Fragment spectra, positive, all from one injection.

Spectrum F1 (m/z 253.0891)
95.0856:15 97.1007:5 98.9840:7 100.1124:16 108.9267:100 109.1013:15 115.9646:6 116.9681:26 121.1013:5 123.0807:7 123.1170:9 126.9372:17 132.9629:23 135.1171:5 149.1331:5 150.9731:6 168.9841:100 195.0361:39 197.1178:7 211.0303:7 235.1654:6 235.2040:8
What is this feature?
By mass alone: 149.1331 C11H17+, 123.1170 C9H15+, 123.0807 C8H11O+, 121.1013 C9H13+, 109.1013 C8H13+, 97.1007 C7H13+, 95.0856 C7H11+. Eluted at 22.6 min.

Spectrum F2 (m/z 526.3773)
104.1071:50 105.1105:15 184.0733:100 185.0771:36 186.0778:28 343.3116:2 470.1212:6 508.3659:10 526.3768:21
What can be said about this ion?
Ion formula C26H55NO7P+; adduct and structure open. What was isolated is the M+2 isotope of that ion. Eluted at 22.6 min.

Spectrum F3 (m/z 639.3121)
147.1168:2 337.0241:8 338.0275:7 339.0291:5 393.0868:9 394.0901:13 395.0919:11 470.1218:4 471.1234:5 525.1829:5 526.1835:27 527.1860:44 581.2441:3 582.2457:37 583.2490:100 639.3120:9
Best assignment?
Neutral losses: C4H8 to 583.2490. Ranked ion formulas (unconfirmed): C31H47N2O12+ (score 0.09, explains 77%). Eluted at 21.3 min.

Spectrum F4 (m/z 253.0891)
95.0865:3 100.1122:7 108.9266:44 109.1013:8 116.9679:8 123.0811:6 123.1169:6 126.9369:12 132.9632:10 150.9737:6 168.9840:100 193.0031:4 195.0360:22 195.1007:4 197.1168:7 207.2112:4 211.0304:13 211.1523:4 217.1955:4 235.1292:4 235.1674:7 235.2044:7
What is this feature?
By mass alone: 123.1169 C9H15+, 123.0811 C8H11O+, 109.1013 C8H13+. Eluted at 21.0 min.

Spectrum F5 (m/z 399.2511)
98.9843:15[H4O4P+] 101.0598:17[C5H9O2+] 101.0961:20[C6H13O+] 109.1015:5[C8H13+] 111.0441:29[C6H7O2+] 125.0000:9[C2H6O4P+] 129.0548:15[C6H9O3+] 143.0104:31[C2H8O5P+] 167.1282:2 167.8286:3 182.8879:3 199.0728:100[C6H16O5P+] 204.8432:3 296.2943:10 299.1625:16[C12H28O6P+] 304.1771:2 309.2797:4 310.2820:4 325.2104:4 343.1887:3 353.3139:3 381.3166:9
Identity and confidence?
[M+H]+ of C18H39O7P; probably Tri(butoxyethyl)phosphate, CCCCOCCOP(=O)(OCCOCCCC)OCCOCCCC or a near isomer. Eluted at 20.9 min.
Possible structures for C18H39O7P [M+H]+ (probability): 44% Tri(butoxyethyl)phosphate, CCCCOCCOP(=O)(OCCOCCCC)OCCOCCCC; 56% not listed

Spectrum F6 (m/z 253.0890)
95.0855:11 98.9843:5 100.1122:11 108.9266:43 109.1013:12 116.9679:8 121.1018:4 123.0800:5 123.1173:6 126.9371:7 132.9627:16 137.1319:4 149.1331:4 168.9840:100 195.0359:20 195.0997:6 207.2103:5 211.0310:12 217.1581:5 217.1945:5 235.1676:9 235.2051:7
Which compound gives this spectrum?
By mass alone: 123.1173 C9H15+, 109.1013 C8H13+, 95.0855 C7H11+. Eluted at 24.4 min.

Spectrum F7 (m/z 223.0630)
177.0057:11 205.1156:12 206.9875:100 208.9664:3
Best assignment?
Likely siloxane background ion. This scan alone may not settle the call. Eluted at 23.9 min.

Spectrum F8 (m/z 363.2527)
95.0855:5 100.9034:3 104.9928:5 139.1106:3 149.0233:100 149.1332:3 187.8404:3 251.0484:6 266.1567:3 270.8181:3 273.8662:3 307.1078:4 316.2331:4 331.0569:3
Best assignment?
Ranked ion formulas (unconfirmed): C22H35O4+ (score 0.52, explains 40%). If right, neutral C22H34O4, [M+H]+. Under C22H35O4+: peaks explained: 149.0233 C8H5O3+, 95.0855 C7H11+. Eluted at 24.6 min.

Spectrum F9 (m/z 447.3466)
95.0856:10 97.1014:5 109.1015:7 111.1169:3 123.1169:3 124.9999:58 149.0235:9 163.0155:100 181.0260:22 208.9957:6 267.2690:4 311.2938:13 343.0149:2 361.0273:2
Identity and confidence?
Best ion formula, uncertain: C28H47O4+. This scan alone may not settle the call. Much of the strong signal is not assigned to this ion. Eluted at 23.0 min.

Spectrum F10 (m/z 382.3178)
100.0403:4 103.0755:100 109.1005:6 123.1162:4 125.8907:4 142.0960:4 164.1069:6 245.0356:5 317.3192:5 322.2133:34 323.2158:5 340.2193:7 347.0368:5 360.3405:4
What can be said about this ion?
By mass alone: 109.1005 C8H13+, 103.0755 C5H11O2+. Eluted at 24.8 min.

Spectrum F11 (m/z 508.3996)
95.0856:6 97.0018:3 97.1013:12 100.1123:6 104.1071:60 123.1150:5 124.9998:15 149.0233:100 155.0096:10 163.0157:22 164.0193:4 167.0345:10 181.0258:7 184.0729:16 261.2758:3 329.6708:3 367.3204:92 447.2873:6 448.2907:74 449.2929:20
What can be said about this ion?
By mass alone: 104.1071 C5H14NO+, 100.1123 C6H14N+, 97.1013 C7H13+, 95.0856 C7H11+. Commonly read as 104.1071 (choline), though other structures fit. Eluted at 23.4 min.

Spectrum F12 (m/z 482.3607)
104.1071:100[C5H14NO+] 124.9998:8[C2H6O4P+] 167.9797:5 184.0732:30[C5H15NO4P+] 421.2091:10 482.3597:9[precursor]
Identity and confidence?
Tentatively the lipid LPC O-16:0 (C24H52NO6P, [M+H]+). This scan alone may not settle the call. Eluted at 21.0 min.

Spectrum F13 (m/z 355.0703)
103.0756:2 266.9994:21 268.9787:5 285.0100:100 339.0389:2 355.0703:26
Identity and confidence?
Likely siloxane background ion. Eluted at 23.7 min.

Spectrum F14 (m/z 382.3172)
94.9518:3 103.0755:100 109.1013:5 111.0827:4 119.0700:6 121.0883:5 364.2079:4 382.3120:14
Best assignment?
By mass alone: 119.0700 C5H11O3+, 109.1013 C8H13+, 103.0755 C5H11O2+. Eluted at 22.4 min.

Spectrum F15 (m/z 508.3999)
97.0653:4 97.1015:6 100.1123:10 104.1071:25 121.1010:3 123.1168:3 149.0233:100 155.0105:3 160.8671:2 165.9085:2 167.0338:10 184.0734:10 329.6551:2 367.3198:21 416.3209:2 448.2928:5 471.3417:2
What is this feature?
By mass alone: 104.1071 C5H14NO+, 100.1123 C6H14N+, 97.1015 C7H13+. Commonly read as 104.1071 (choline), though other structures fit. Eluted at 24.5 min.

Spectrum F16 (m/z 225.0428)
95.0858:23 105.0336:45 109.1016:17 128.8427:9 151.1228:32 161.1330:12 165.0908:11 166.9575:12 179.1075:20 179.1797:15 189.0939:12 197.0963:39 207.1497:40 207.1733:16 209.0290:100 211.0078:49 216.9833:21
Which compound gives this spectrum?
Unassigned. Eluted at 24.2 min.

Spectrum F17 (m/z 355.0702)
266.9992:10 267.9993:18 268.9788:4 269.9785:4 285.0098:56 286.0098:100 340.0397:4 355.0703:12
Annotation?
Likely siloxane background ion. This scan alone may not settle the call. Eluted at 20.5 min.

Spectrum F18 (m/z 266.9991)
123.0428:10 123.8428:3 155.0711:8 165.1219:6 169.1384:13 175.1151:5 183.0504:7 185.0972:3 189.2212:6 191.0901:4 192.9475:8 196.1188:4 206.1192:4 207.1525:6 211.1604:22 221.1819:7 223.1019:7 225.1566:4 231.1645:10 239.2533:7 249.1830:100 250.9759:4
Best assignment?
Likely inorganic or metal-containing ion. This scan alone may not settle the call. Eluted at 23.8 min.

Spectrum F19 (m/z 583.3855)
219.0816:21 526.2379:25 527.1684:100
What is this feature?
Best ion formula, uncertain: C33H51N4O5+. Another ion of the same compound would help confirm this. Much of the strong signal is not assigned to this ion. Eluted at 21.3 min.

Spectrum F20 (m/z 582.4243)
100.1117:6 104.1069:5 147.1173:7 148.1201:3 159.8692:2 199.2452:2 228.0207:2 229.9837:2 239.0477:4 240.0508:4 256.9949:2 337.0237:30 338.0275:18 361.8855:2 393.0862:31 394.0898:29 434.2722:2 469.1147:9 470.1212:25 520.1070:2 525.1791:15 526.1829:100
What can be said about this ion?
By mass alone: 147.1173 C11H15+, 104.1069 C5H14NO+, 100.1117 C6H14N+. Eluted at 22.7 min.

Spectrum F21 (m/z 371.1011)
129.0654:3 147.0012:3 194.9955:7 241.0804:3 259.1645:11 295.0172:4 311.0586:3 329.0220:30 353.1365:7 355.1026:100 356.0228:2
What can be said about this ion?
Likely siloxane background ion. This scan alone may not settle the call. Eluted at 24.5 min.

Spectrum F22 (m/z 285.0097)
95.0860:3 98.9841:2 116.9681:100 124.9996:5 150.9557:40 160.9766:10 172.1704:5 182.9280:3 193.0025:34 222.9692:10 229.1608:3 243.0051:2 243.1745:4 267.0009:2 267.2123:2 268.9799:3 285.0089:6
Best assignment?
Likely inorganic or metal-containing ion. Eluted at 24.0 min.

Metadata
Sample origin: Mus musculus
Instrument: LTQ Orbitrap Velos Pro
Study design: Lipidomics of mouse lung after infection with wild-type or mutant H7N9 influenza virus, compared with mock inoculation. Lungs were collected at 1, 2, 4 and 7 days after infection with about 5 biological replicates per group.
Method: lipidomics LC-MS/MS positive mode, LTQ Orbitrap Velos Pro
Material: lung
Time: 1 days
Data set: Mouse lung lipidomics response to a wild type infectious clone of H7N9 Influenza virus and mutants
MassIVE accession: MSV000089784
